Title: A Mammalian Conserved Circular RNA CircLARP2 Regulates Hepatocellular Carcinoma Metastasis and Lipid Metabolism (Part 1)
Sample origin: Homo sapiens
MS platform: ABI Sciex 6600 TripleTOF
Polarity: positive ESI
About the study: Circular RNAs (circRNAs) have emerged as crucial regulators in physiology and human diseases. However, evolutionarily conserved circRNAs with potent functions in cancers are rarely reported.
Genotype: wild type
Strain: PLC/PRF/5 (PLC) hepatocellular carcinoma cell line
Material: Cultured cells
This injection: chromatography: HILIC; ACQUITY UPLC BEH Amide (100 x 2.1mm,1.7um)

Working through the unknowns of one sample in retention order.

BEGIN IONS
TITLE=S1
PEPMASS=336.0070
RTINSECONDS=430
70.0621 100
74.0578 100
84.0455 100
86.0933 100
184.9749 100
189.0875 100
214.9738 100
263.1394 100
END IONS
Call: Ion formula probably C8H15KN3O5S2+. Another ion of the same compound would help confirm this.

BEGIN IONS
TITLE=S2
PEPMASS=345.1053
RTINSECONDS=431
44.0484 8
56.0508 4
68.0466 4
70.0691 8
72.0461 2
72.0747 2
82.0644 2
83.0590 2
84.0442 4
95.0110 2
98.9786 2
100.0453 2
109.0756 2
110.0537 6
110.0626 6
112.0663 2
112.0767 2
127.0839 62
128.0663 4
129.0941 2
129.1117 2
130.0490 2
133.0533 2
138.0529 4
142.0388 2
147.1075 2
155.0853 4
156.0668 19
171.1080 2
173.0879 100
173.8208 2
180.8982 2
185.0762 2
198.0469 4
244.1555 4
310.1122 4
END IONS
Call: The ion is C10H22N2O9P+. This scan alone may not settle the call. Much of the strong signal is not assigned to this ion.

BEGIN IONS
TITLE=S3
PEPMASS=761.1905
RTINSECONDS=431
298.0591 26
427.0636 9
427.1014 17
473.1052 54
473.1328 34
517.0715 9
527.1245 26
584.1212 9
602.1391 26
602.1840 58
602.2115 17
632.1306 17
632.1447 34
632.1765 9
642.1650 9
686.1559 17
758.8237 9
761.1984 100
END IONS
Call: Losses from the precursor: C2H5NO2 to 686.1559, C5H7NO3 to 632.1447.

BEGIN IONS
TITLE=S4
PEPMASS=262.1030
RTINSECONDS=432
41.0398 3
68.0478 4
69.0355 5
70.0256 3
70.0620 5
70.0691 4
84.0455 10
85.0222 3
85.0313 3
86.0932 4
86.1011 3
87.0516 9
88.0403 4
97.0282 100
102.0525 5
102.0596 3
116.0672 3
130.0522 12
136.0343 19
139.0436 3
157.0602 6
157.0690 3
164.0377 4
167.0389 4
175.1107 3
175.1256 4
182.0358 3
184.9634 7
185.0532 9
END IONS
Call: Ion C9H16N3O6+, likely [M+H]+ of C9H15N3O6; structure open. Likely class: Carboxylic acids and derivatives. This scan alone may not settle the call.
Ranked candidates for C9H15N3O6 [M+H]+: NC(CCC(=O)NCC(=O)NCC(=O)O)C(=O)O: 0.17; not listed: 0.83
Peaks: 157.0602 C6H9N2O3+; 97.0282 C5H5O2+; 84.0455 C4H6NO+

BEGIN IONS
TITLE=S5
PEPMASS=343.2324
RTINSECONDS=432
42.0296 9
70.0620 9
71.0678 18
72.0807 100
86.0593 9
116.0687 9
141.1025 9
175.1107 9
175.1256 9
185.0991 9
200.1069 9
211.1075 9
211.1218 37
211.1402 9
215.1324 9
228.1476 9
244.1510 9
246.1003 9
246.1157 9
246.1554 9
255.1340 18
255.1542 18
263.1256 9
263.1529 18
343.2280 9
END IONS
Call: By mass alone: 86.0593 C4H8NO+, 72.0807 C4H10N+. Candidate ion formulas, none certain: C16H31N4O4+ (61% of fragment height). The spectrum may be mixed.

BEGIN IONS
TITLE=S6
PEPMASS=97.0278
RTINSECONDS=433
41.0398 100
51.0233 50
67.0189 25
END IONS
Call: Ion formula probably C5H5O2+. Possibly formed in the source.
Peaks: 67.0189 C4H3O+ (loss of CH2O); 51.0233 C4H3+ (loss of CH2O2); 41.0398 C3H5+ (loss of C2O2)

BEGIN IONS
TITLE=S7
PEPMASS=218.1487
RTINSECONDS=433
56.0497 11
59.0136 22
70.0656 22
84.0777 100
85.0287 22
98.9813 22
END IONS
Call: Ion formula probably C9H20N3O3+. This scan alone may not settle the call. The spectrum may be mixed.

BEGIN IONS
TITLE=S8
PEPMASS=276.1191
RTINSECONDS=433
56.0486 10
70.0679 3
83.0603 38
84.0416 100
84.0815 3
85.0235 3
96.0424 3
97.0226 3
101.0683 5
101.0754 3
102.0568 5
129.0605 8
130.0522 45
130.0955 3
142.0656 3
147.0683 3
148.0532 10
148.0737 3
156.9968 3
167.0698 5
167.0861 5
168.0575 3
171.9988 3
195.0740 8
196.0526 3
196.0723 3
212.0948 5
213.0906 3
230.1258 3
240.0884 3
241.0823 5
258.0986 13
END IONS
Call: The ion is C10H18N3O6+.

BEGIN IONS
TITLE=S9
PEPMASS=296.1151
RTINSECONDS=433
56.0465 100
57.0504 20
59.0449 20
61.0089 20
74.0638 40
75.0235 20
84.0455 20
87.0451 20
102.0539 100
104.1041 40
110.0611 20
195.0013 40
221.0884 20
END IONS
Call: Ion formula probably C11H22NO6S+.

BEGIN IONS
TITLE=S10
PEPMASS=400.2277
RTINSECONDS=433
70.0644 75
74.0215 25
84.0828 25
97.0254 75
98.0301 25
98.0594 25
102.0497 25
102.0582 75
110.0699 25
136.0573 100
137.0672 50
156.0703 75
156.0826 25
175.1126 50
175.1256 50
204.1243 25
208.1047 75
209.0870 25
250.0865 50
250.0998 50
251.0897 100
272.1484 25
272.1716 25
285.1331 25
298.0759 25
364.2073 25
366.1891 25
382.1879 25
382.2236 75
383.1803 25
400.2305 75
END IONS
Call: By mass alone: 70.0644 C4H8N+. Often a marker: 70.0644 (proline immonium); isomers are possible. The spectrum may be mixed.

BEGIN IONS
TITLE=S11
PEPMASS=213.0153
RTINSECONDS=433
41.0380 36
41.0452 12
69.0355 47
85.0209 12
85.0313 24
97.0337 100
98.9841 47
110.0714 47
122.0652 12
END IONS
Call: The ion is C5H10O7P+. Much of the strong signal is not assigned to this ion.

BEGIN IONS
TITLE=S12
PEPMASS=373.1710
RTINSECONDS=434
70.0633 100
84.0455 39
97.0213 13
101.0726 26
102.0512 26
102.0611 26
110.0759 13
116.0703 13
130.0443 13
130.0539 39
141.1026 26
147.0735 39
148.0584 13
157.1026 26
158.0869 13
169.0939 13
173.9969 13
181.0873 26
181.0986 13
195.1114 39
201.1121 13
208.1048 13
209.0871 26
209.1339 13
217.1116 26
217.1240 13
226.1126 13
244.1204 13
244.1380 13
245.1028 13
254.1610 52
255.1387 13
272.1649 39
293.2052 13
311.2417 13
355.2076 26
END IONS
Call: By mass alone: 116.0703 C5H10NO2+, 84.0455 C4H6NO+. Often a marker: 84.0455 (glutamate or glutamine fragment); isomers are possible. The spectrum may be mixed.

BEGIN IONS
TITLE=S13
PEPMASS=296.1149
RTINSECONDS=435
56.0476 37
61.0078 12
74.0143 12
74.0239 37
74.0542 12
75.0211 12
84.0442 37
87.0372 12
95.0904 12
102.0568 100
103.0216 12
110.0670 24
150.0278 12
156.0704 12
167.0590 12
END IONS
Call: By mass alone: 84.0442 C4H6NO+, 74.0239 C2H4NO2+. Often a marker: 84.0442 (glutamate or glutamine fragment); isomers are possible.

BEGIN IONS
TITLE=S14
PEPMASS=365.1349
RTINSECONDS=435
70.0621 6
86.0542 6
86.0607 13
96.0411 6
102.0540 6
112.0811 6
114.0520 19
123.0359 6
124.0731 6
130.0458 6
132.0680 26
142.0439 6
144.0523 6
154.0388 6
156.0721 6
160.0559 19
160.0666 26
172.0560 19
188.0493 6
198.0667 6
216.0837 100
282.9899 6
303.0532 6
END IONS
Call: By mass alone: 102.0540 C4H8NO2+, 86.0607 C4H8NO+.

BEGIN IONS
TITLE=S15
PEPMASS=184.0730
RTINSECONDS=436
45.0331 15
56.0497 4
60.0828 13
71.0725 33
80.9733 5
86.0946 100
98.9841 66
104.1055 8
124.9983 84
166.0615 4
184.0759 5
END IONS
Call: The ion is C5H15NO4P+.
Peaks: 166.0615 C5H13NO3P+ (loss of H2O); 124.9983 C2H6O4P+ (loss of C3H9N); 104.1055 C5H14NO+ (loss of HPO3); 98.9841 H4O4P+ (loss of C5H11N); 80.9733 H2O3P+; 56.0497 C3H6N+; 45.0331 C2H5O+

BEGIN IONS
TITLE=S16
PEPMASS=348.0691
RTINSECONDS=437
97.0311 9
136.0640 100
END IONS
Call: [M+H]+ of C10H14N5O7P; best candidate, uncertain: adenosine 5'-monophosphate, Nc1ncnc2c1ncn2C1OC(COP(=O)(O)O)C(O)C1O. Likely class: Purine nucleotides.
Ranked candidates for C10H14N5O7P [M+H]+: adenosine 5'-monophosphate, Nc1ncnc2c1ncn2C1OC(COP(=O)(O)O)C(O)C1O: 0.68; 2'-Adenylic acid, Nc1ncnc2c1ncn2C1OC(CO)C(O)C1OP(=O)(O)O: 0.04; 3'-AMP, Nc1ncnc2c1ncn2C1OC(CO)C(OP(=O)(O)O)C1O: 0.03; not listed: 0.25
